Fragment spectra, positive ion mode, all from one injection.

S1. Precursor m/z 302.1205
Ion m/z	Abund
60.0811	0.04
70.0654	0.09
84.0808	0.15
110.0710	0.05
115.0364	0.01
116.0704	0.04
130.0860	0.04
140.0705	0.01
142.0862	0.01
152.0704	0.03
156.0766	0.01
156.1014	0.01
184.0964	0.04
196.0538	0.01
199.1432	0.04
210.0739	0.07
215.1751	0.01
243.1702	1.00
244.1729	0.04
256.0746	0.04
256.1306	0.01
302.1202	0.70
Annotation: The ion is C11H21NNaO7+. Another ion of the same compound would help confirm this. Much of the strong signal is not assigned to this ion. It comes off at 0.4 min.

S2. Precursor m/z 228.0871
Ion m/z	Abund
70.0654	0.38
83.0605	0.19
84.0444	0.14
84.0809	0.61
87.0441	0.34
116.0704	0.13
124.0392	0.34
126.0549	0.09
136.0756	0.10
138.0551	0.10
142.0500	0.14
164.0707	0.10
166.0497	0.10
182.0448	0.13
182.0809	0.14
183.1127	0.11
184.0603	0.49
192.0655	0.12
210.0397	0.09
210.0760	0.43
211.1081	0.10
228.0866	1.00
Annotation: C10H14NO5+; most likely C10H13NO5 as [M+H]+. No structure assigned. Confidence 0.76. It comes off at 0.4 min.
Peaks:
- 70.0654: C4H8N+
- 84.0444: C4H6NO+
- 84.0809: C5H10N+
- 87.0441: C4H7O2+
- 116.0704: C5H10NO2+
- 124.0392: C6H6NO2+
- 126.0549: C6H8NO2+
- 136.0756: C8H10NO+ (loss of C2H4O4)
- 138.0551: C7H8NO2+ (loss of C3H6O3)
- 142.0500: C6H8NO3+ (loss of C4H6O2)
- 164.0707: C9H10NO2+ (loss of CH2O2 + H2O)
- 166.0497: C8H8NO3+ (loss of C2H6O2)
- 182.0448: C8H8NO4+ (loss of C2H6O)
- 182.0809: C9H12NO3+ (loss of CH2O2)
- 184.0603: C8H10NO4+ (loss of C2H4O)
- 192.0655: C10H10NO3+ (loss of 2 H2O)
- 210.0760: C10H12NO4+ (loss of H2O)
- 228.0866: precursor

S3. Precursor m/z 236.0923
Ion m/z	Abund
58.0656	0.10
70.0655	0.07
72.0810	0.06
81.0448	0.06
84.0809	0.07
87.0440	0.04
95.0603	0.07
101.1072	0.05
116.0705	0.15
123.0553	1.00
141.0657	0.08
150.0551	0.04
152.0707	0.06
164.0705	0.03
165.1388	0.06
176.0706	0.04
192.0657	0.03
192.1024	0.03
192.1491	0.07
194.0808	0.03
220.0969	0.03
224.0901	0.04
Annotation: Ion formula probably C12H14NO4+. A better scan would help confirm this. Much of the strong signal is not assigned to this ion. It comes off at 0.4 min.

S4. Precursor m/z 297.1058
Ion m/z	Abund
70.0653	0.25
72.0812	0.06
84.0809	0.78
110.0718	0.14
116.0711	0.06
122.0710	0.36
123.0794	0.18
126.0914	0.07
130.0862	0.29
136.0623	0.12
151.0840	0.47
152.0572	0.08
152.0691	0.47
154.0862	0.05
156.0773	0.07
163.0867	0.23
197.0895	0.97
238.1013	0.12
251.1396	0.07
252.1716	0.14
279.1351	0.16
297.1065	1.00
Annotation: C11H18N2NaO6+; most likely C11H18N2O6 as [M+Na]+. No structure assigned. Class: Carboxylic acids and derivatives. Confidence 0.85. It comes off at 0.4 min.
Peaks:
- 70.0653: C4H8N+
- 72.0812: C4H10N+
- 84.0809: C5H10N+
- 116.0711: C5H10NO2+
- 123.0794: C8H11O+
- 126.0914: C7H12NO+
- 130.0862: C6H12NO2+
- 136.0623: C7H8N2O+•
- 151.0840: C6H12N2NaO+
- 154.0862: C8H12NO2+
- 156.0773: C9H11NNa+
- 163.0867: C9H11N2O+
- 197.0895: C7H14N2NaO3+
- 297.1065: precursor
Possible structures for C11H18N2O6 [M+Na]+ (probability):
- CC(=O)NCCCC(NC(=O)CCC(=O)O)C(=O)O (in silico) (11%)
- something else (89%)

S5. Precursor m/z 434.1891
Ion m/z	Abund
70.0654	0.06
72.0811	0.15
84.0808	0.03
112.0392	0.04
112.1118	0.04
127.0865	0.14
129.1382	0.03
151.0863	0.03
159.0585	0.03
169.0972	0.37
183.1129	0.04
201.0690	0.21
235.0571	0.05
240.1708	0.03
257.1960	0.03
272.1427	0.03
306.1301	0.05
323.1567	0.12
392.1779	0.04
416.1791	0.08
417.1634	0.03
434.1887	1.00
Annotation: C17H32N5O4S2+; most likely C17H31N5O4S2 as [M+H]+. No structure assigned. Class: Carboxylic acids and derivatives. Confidence 0.87. It comes off at 0.4 min.
Peaks:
- 70.0654: C4H8N+
- 72.0811: C4H10N+
- 84.0808: C5H10N+
- 112.0392: C5H6NO2+
- 112.1118: C7H14N+
- 127.0865: C6H11N2O+
- 129.1382: C7H17N2+
- 151.0863: C8H11N2O+
- 159.0585: C6H11N2OS+
- 169.0972: C8H13N2O2+
- 183.1129: C9H15N2O2+
- 240.1708: C12H22N3O2+
- 257.1960: C12H25N4O2+
- 272.1427: C12H22N3O2S+
- 306.1301: C12H24N3O2S2+
- 323.1567: C12H27N4O2S2+
- 392.1779: C15H30N5O3S2+ (loss of C2H2O)
- 416.1791: C17H30N5O3S2+ (loss of H2O)
- 417.1634: C17H29N4O4S2+ (loss of NH3)
- 434.1887: precursor

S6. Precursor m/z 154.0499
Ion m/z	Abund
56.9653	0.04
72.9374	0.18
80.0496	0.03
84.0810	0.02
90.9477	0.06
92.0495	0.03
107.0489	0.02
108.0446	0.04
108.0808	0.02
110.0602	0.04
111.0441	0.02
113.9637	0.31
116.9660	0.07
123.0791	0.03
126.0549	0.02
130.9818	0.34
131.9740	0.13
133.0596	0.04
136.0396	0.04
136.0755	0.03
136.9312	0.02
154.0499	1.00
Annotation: C7H8NO3+; most likely C7H7NO3 as [M+H]+. No structure assigned. It comes off at 0.4 min.

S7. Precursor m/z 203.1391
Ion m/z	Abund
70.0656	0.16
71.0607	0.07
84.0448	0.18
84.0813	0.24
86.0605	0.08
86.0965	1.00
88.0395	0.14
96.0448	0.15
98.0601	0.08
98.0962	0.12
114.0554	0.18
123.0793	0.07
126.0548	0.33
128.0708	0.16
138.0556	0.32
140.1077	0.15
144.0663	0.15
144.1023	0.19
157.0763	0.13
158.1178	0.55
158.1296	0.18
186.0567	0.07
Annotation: C9H19N2O3+; most likely C9H18N2O3 as [M+H]+. No structure assigned. Class: Carboxylic acids and derivatives. Confidence 0.84. It comes off at 0.4 min.
Peaks:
- 70.0656: C4H8N+
- 71.0607: C3H7N2+
- 84.0448: C4H6NO+
- 84.0813: C5H10N+
- 86.0605: C4H8NO+
- 86.0965: C5H12N+
- 88.0395: C3H6NO2+
- 96.0448: C5H6NO+
- 98.0601: C5H8NO+
- 98.0962: C6H12N+
- 114.0554: C5H8NO2+ (loss of C4H11NO)
- 126.0548: C6H8NO2+ (loss of C3H11NO)
- 128.0708: C6H10NO2+ (loss of C3H9NO)
- 140.1077: C8H14NO+ (loss of CH5NO2)
- 144.0663: C6H10NO3+ (loss of C3H9N)
- 144.1023: C7H14NO2+ (loss of C2H5NO)
- 158.1178: C8H16NO2+ (loss of CH3NO)

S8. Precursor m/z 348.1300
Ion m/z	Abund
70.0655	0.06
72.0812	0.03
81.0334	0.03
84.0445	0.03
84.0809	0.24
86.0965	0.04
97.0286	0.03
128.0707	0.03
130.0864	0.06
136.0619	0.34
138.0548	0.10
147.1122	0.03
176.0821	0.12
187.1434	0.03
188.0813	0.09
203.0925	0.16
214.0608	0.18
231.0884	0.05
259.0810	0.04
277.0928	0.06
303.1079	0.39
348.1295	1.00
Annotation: Precursor loses CH3NO to 303.1079. Small ions: 147.1122 C6H15N2O2+, 138.0548 C7H8NO2+, 136.0619 C5H6N5+, 130.0864 C6H12NO2+, 128.0707 C6H10NO2+, 97.0286 C5H5O2+, 86.0965 C5H12N+, 84.0809 C5H10N+, 84.0445 C4H6NO+, 81.0334 C5H5O+, 72.0812 C4H10N+, 70.0655 C4H8N+. Often a marker: 136.0619 (protonated adenine), 84.0809 (lysine or pipecolate immonium); isomers are possible. Ranked ion formulas (unconfirmed): C15H18N5O5+ 0.28. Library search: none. It comes off at 0.4 min.

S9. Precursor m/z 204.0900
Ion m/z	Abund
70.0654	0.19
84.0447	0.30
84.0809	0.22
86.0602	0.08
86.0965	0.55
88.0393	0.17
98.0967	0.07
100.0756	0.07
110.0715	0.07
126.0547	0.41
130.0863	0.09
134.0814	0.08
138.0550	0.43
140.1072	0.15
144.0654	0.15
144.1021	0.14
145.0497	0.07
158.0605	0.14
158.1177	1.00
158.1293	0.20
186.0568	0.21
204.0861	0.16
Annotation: Small ions: 140.1072 C8H14NO+, 138.0550 C7H8NO2+, 100.0756 C5H10NO+, 98.0967 C6H12N+, 86.0965 C5H12N+, 86.0602 C4H8NO+, 84.0809 C5H10N+, 84.0447 C4H6NO+, 70.0654 C4H8N+. Often a marker: 86.0965 (leucine or isoleucine immonium), 84.0809 (lysine or pipecolate immonium), 84.0447 (glutamate or glutamine fragment); isomers are possible. Formula: undetermined. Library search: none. It comes off at 0.4 min.

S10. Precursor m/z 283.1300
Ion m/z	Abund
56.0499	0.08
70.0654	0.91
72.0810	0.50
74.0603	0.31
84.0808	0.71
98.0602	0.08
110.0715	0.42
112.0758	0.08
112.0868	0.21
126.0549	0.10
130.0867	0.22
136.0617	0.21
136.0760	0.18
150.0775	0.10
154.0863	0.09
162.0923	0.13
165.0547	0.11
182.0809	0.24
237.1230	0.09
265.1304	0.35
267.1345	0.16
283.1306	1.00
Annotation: Small ions: 154.0863 C8H12NO2+, 150.0775 C6H8N5+, 136.0760 C8H10NO+, 136.0617 C5H6N5+, 130.0867 C6H12NO2+, 126.0549 C6H8NO2+, 112.0868 C5H10N3+, 112.0758 C6H10NO+, 98.0602 C5H8NO+, 84.0808 C5H10N+, 74.0603 C3H8NO+, 72.0810 C4H10N+, 70.0654 C4H8N+, 56.0499 C3H6N+. Often a marker: 136.0760 (tyrosine immonium), 136.0617 (protonated adenine), 84.0808 (lysine or pipecolate immonium); isomers are possible. Ranked ion formulas (unconfirmed): C14H15N6O+ 0.16. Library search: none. It comes off at 0.4 min.

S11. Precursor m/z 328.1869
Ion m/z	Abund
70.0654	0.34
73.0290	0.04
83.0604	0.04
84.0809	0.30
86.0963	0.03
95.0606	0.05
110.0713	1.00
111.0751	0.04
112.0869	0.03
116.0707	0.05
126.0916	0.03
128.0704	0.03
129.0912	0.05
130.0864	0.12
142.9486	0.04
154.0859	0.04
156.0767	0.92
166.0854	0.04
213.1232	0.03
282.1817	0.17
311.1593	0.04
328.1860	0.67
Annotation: Ion formula probably C15H26N3O5+. Confidence 0.66. It comes off at 0.5 min.
Peaks:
- 70.0654: C4H8N+
- 73.0290: C3H5O2+
- 83.0604: C4H7N2+
- 84.0809: C5H10N+
- 95.0606: C5H7N2+
- 110.0713: C5H8N3+
- 116.0707: C5H10NO2+
- 129.0912: C7H13O2+
- 130.0864: C6H12NO2+
- 154.0859: C8H12NO2+
- 156.0767: C6H10N3O2+
- 166.0854: C9H12NO2+
- 282.1817: C14H24N3O3+ (loss of CH2O2)
- 311.1593: C15H23N2O5+ (loss of NH3)
- 328.1860: precursor

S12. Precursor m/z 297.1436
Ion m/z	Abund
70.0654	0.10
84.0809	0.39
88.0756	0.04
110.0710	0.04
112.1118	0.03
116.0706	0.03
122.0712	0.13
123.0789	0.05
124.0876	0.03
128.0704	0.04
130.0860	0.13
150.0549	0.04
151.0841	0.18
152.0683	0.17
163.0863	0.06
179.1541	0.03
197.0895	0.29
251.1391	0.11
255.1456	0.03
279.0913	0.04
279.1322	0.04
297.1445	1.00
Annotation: Ion formula probably C14H21N2O5+. A better scan would help confirm this. Confidence 0.73. It comes off at 0.5 min.
Peaks:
- 70.0654: C4H8N+
- 84.0809: C5H10N+
- 88.0756: C4H10NO+
- 112.1118: C7H14N+
- 116.0706: C5H10NO2+
- 128.0704: C6H10NO2+
- 130.0860: C6H12NO2+
- 150.0549: C8H8NO2+
- 163.0863: C9H11N2O+
- 179.1541: C11H19N2+
- 251.1391: C13H19N2O3+ (loss of CH2O2)
- 297.1445: precursor

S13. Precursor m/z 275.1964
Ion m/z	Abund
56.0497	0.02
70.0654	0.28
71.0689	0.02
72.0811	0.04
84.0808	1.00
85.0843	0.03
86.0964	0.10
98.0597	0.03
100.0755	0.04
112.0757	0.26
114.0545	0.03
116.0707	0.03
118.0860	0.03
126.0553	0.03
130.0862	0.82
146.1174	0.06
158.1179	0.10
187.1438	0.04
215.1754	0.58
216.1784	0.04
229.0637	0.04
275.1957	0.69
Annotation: C13H27N2O4+; most likely C13H26N2O4 as [M+H]+. No structure assigned. Class: Carboxylic acids and derivatives. Confidence 0.86. It comes off at 0.5 min.
Peaks:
- 70.0654: C4H8N+
- 72.0811: C4H10N+
- 84.0808: C5H10N+
- 86.0964: C5H12N+
- 112.0757: C6H10NO+
- 130.0862: C6H12NO2+
- 146.1174: C7H16NO2+
- 158.1179: C8H16NO2+
- 215.1754: C11H23N2O2+ (loss of C2H4O2)
- 275.1957: precursor

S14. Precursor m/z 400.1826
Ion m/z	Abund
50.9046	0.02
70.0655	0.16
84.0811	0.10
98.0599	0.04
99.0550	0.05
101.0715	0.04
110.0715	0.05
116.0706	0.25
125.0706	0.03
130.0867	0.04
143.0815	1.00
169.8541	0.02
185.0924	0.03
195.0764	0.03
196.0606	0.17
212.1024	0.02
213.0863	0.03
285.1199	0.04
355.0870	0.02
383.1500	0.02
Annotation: Small ions: 143.0815 C6H11N2O2+, 116.0706 C5H10NO2+, 84.0811 C5H10N+, 70.0655 C4H8N+. Often a marker: 70.0655 (proline immonium); isomers are possible. Formula: undetermined. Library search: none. It comes off at 0.5 min.

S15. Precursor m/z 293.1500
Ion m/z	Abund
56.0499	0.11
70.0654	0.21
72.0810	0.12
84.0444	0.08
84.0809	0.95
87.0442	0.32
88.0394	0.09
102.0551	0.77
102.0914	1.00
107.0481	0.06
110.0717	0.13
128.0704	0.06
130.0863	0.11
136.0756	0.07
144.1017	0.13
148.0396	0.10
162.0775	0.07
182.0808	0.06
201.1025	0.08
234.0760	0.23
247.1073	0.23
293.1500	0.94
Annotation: The ion is C15H21N2O4+. A better scan would help confirm this. Confidence 0.92. It comes off at 0.5 min.
Peaks:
- 56.0499: C3H6N+
- 70.0654: C4H8N+
- 72.0810: C4H10N+
- 84.0444: C4H6NO+
- 84.0809: C5H10N+
- 87.0442: C4H7O2+
- 88.0394: C3H6NO2+
- 102.0551: C4H8NO2+
- 102.0914: C5H12NO+
- 107.0481: C7H7O+
- 128.0704: C6H10NO2+
- 130.0863: C6H12NO2+
- 136.0756: C8H10NO+
- 144.1017: C7H14NO2+
- 148.0396: C8H6NO2+
- 182.0808: C9H12NO3+
- 201.1025: C12H13N2O+ (loss of C3H8O3)
- 234.0760: C12H12NO4+ (loss of C3H9N)
- 247.1073: C13H15N2O3+ (loss of C2H6O)
- 293.1500: precursor

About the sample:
Organism: Mus musculus
MS platform: Q Exactive
Preparation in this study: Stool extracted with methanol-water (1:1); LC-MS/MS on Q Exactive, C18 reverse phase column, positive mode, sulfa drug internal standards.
Strain: C57BL/6N
Method: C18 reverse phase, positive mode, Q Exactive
Treatment: BBS (control)
Material: stool
Sleep: ad libitum
Extract: methanol-water (1:1)
Time: post stress
Latitude and longitude as deposited: 42.06 N, 87.67 W
Dataset: ONR Primary - Stool
